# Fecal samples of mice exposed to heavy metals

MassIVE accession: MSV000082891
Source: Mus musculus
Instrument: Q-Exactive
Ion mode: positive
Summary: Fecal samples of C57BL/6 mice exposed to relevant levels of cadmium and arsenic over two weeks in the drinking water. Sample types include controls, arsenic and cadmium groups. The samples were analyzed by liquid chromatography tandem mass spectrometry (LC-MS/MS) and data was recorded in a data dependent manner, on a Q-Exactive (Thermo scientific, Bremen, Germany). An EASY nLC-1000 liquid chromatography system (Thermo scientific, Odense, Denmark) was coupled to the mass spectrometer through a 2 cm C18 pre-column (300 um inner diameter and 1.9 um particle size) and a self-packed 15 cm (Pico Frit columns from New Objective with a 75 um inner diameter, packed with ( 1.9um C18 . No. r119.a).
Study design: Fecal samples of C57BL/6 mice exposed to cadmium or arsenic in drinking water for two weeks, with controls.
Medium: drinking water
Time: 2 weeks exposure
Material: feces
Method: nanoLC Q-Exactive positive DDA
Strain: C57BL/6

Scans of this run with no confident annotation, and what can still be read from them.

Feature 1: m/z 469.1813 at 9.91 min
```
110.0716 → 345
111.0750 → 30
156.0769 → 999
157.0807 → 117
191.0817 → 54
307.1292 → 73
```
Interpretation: Ion formula probably C21H29N2O10+. This scan alone may not settle the call.

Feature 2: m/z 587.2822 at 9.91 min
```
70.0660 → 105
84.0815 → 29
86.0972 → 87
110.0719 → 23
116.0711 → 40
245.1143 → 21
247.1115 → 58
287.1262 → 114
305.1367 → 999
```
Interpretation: Small ions: 86.0972 C5H12N+, 70.0660 C4H8N+.

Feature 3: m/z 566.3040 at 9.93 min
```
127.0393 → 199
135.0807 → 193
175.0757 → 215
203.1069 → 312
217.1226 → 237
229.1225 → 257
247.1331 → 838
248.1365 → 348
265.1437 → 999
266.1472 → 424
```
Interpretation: Unknown.

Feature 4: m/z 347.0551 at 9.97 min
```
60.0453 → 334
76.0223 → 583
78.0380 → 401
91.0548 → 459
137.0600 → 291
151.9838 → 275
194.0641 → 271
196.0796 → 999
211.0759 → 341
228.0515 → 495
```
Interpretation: Candidate ion formulas, none certain: C12H15N2O8S+ (88% of fragment height). If right, neutral C12H14N2O8S, [M+H]+. Assuming C12H15N2O8S+: assigned ions: 228.0515 C9H10NO6+, 196.0796 C10H14NOS+, 194.0641 C10H12NOS+, 151.9838 C2H2NO7+, 137.0600 C8H9O2+, 91.0548 C7H7+, 78.0380 C2H8NS+, 76.0223 C2H6NS+, 60.0453 C2H6NO+.

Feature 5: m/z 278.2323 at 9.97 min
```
58.0661 → 28 (C3H8N+)
86.0608 → 49 (C4H8NO+ (loss of C10H24O3))
88.0764 → 33 (C4H10NO+ (loss of C10H22O3))
97.0654 → 43 (C6H9O+ (loss of C8H23NO3))
115.0759 → 29 (C6H11O2+ (loss of C8H21NO2))
149.0237 → 79
166.1078 → 62 (C6H16NO4+ (loss of C8H16))
186.1857 → 315 (C11H24NO+ (loss of C3H8O3))
230.2119 → 118 (C13H28NO2+ (loss of CH4O2))
278.2332 → 999 (C14H32NO4+ (precursor))
```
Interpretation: Likely formula C14H31NO4 ([M+H]+, ion C14H32NO4+). Likely class: Organonitrogen compounds.
Structure candidates for C14H31NO4 [M+H]+, most likely first: CCCCCCCC[N+]([O-])(CCO)CCOCCO (in silico) 0.18; 3-[2,3-dihydroxypropyl(octyl)amino]propane-1,2-diol, CCCCCCCCN(CC(O)CO)CC(O)CO 0.04; none of these 0.78

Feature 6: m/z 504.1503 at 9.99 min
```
89.0604 → 54 (C4H9O2+)
146.0605 → 68 (C9H8NO+)
172.0397 → 72 (C10H6NO2+)
309.0764 → 262 (C18H13O5+ (loss of C6H13NO6))
339.0870 → 186 (C19H15O6+ (loss of C5H11NO5))
363.0871 → 265 (C21H15O6+ (loss of C3H11NO5))
375.0872 → 142 (C22H15O6+ (loss of C2H11NO5))
393.0975 → 999 (C22H17O7+ (loss of C2H9NO4))
411.1085 → 306 (C22H19O8+ (loss of C2H7NO3))
429.1192 → 42 (C22H21O9+ (loss of C2H5NO2))
```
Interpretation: Ion formula probably C24H26NO11+.

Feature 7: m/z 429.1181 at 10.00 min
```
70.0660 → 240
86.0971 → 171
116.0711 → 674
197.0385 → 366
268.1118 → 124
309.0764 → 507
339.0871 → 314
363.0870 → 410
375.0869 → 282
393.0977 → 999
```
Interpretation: Candidate ion formulas, none certain: C14H25N2O11S+ (96% of fragment height). Mass differences fit 2 H2O to 393.0977, 3 H2O to 375.0869. Small ions: 116.0711 C5H10NO2+, 86.0971 C5H12N+, 70.0660 C4H8N+.

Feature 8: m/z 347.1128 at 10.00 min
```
137.0600 → 999 (C8H9O2+)
147.0444 → 192 (C9H7O2+)
149.0600 → 415 (C9H9O2+ (loss of C9H10O5))
150.0679 → 166 (C9H10O2+•)
162.0678 → 149 (C10H10O2+•)
193.0500 → 407 (C10H9O4+ (loss of C8H10O3))
196.0796 → 130
297.0765 → 120 (C17H13O5+ (loss of CH6O2))
299.0919 → 648 (C17H15O5+ (loss of CH4O2))
329.1027 → 224 (C18H17O6+ (loss of H2O))
```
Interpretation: The ion is C18H19O7+.
Structure candidates, most likely first: guaiacylglycerol-beta-vanillic acid ether, COc1cc(C(O)C(CO)Oc2ccc(C(=O)O)cc2OC)ccc1O as [M+H-H2O]+ 0.27; COc1cc(C2Oc3cc(C=O)cc(OC)c3OC2CO)ccc1O as [M+H]+ 0.05; COc1cc(C2Oc3c(OC)cc(C(=O)O)cc3C2CO)ccc1O as [M+H]+ 0.05; none of these 0.63
